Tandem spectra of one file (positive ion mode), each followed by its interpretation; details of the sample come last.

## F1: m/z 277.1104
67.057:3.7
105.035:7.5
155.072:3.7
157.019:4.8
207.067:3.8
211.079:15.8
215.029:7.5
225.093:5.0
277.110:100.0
Tentative composition C15H17O5+. This scan alone may not settle the call. RT 3.9 min.

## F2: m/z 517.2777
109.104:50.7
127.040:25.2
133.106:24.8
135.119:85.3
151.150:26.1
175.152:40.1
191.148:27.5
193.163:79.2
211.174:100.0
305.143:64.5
Small ions: 151.150 C11H19+. No formula scored well. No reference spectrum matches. RT 3.9 min.

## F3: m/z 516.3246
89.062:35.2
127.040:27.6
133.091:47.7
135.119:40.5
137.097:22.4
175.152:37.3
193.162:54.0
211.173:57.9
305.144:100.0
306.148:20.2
No formula scored well. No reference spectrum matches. RT 3.9 min.

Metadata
Organism or sample type: Homo sapiens
Instrument: maXis
Preparation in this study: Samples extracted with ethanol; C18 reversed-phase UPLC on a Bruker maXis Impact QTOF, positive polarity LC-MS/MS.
Method: C18 RP-UPLC maXis Impact positive mode
Clinical group: healthy late preterm infant
Material: skin swab
